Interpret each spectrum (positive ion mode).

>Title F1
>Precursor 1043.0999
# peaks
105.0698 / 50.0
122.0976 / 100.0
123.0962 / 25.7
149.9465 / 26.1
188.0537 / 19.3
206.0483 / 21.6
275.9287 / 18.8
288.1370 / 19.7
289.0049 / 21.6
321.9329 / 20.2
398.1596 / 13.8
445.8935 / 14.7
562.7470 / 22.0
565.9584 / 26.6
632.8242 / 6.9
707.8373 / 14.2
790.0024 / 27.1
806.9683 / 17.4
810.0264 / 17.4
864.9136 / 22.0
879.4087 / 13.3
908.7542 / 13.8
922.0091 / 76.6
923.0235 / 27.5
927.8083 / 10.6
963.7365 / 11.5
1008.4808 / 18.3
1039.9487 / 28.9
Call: By mass alone: 122.0976 C8H12N+, 105.0698 C8H9+. Observed at 0.8 min.

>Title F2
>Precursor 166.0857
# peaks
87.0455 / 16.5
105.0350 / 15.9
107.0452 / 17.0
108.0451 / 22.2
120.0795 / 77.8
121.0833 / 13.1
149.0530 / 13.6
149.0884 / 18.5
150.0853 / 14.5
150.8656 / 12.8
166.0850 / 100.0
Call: [M+H]+ of C9H11NO2; best candidate, uncertain: Phenylalanine, NC(Cc1ccccc1)C(=O)O. Observed at 0.8 min.

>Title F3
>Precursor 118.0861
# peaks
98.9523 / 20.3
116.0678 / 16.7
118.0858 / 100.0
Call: Ion formula probably C5H12NO2+. This scan alone may not settle the call. Observed at 0.9 min.

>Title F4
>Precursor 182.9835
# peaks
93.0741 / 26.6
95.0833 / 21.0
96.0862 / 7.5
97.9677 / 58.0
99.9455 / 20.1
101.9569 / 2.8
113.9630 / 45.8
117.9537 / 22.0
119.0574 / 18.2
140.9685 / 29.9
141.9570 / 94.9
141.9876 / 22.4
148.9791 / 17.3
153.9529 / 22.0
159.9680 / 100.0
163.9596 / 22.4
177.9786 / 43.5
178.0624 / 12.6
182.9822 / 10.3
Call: Likely inorganic or metal-containing ion. This scan alone may not settle the call. Observed at 0.9 min.

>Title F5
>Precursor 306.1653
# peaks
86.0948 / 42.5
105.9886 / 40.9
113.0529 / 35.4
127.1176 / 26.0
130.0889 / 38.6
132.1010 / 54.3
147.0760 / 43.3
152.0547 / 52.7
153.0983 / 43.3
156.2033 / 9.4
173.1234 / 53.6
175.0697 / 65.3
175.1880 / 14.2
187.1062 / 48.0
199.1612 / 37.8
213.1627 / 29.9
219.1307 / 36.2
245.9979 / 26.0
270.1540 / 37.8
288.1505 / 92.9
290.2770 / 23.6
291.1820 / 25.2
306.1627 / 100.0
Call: The ion is C12H24N3O6+. This scan alone may not settle the call. Observed at 0.9 min.

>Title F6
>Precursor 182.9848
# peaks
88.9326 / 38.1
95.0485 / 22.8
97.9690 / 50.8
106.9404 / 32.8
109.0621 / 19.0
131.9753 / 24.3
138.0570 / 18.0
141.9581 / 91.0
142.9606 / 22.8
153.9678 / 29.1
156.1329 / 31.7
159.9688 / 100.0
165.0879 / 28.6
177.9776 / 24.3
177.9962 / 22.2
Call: Likely inorganic or metal-containing ion. This scan alone may not settle the call. Observed at 0.9 min.

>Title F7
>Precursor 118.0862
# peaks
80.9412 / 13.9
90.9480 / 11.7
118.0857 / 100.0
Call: The ion is C5H12NO2+. This scan alone may not settle the call. Observed at 1.0 min.

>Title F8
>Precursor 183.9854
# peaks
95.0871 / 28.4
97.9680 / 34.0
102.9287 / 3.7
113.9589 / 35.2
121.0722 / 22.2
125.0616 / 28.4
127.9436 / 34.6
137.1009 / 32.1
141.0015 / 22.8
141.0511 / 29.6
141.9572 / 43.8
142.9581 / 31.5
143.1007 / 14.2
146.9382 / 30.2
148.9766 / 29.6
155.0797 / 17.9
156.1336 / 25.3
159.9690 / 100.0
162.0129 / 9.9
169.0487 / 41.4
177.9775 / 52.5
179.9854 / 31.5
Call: Likely inorganic or metal-containing ion. This scan alone may not settle the call. Observed at 1.0 min.

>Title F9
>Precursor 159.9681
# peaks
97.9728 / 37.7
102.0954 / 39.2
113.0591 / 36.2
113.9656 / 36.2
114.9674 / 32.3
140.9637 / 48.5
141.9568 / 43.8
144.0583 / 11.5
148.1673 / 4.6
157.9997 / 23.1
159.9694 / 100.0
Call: Likely inorganic or metal-containing ion. This scan alone may not settle the call. Observed at 1.0 min.

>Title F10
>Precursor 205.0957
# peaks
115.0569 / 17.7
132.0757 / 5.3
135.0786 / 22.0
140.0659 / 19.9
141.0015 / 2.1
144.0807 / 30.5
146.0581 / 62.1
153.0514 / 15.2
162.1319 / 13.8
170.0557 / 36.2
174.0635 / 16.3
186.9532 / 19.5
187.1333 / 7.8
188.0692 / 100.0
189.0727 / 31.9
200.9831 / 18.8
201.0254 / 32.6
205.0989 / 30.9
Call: Ion formula probably C11H13N2O2+. Much of the strong signal is not assigned to this ion. Observed at 1.0 min.

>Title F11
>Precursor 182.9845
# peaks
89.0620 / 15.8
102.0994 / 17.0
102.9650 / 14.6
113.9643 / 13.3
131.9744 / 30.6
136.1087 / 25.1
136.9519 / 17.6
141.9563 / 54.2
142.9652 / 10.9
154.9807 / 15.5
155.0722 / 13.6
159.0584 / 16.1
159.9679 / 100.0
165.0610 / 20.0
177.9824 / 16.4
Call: Likely inorganic or metal-containing ion. This scan alone may not settle the call. Observed at 1.0 min.

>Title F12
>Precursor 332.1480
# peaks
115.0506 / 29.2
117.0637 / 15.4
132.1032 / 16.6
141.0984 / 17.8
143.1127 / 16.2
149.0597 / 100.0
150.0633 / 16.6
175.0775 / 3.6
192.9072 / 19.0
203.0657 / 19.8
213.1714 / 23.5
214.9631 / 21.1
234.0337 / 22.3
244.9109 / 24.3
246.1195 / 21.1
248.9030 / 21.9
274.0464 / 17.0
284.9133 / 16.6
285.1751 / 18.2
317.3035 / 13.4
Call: The ion is C18H22NO5+. This scan alone may not settle the call. Much of the strong signal is not assigned to this ion. Observed at 1.0 min.

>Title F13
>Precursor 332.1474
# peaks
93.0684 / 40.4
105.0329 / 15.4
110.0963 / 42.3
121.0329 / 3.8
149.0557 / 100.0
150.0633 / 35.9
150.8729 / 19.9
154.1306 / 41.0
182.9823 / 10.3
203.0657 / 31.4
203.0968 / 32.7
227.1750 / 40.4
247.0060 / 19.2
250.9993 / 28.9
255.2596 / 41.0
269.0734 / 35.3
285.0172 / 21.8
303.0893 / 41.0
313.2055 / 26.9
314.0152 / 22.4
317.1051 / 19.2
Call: Ion formula probably C18H22NO5+. This scan alone may not settle the call. Much of the strong signal is not assigned to this ion. Observed at 1.1 min.

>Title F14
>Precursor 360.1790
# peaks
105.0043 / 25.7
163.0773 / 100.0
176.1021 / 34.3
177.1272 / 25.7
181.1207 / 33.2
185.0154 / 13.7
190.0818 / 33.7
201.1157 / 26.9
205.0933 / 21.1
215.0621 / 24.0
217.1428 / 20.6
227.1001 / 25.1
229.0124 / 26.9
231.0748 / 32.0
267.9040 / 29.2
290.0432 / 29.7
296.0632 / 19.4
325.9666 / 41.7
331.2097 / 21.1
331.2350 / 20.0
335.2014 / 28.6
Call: Ion formula probably C20H26NO5+. This scan alone may not settle the call. Much of the strong signal is not assigned to this ion. Observed at 1.2 min.

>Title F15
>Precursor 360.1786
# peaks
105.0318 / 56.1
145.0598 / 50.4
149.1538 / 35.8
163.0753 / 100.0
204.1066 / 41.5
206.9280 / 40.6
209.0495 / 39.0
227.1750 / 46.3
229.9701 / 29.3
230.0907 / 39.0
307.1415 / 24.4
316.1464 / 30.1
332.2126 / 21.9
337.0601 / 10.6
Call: Ion formula probably C20H26NO5+. This scan alone may not settle the call. Much of the strong signal is not assigned to this ion. Observed at 1.2 min.

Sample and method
Organism or sample type: Homo sapiens
Instrument: maXis
Sample: time: week 8; treatment: personal products resumed; method: C18 positive ESI, maXis Q-TOF; material: skin swab, Foot; clinical group: healthy
Project: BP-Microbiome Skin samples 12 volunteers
